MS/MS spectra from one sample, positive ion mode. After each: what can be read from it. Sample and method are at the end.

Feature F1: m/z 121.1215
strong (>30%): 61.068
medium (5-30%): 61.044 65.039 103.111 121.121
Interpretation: Mass differences fit H2O to 103.111. RT = 18.0 min

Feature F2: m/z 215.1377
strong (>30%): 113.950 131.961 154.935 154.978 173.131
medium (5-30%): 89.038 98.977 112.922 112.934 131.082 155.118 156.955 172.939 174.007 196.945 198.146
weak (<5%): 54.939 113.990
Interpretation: Ion formula probably C10H19N2O3+. Much of the strong signal is not assigned to this ion. RT = 18.2 min

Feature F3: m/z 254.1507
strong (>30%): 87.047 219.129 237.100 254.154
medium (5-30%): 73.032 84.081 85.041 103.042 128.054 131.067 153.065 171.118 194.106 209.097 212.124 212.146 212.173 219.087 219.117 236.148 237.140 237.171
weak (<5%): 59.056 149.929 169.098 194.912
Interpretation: Fragments with one fitting formula: 171.118 C13H15+, 84.081 C5H10N+. Possible markers: 84.081 (lysine or pipecolate immonium). RT = 18.4 min

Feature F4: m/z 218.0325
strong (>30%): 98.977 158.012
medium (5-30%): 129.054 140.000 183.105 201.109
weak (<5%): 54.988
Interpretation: Likely calcium adduct ion: CaC6H12NO5+. RT = 18.5 min

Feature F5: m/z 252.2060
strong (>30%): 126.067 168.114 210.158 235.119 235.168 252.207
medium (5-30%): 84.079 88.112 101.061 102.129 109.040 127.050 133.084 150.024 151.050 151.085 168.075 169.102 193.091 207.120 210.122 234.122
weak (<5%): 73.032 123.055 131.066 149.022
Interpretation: Fragments with one fitting formula: 109.040 C5H5N2O+, 88.112 C5H14N+. RT = 19.7 min

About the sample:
Source: Homo sapiens
Run details: method: QTOF positive mode; treatment: one hour after acute exercise; material: subcutaneous adipose tissue
Project: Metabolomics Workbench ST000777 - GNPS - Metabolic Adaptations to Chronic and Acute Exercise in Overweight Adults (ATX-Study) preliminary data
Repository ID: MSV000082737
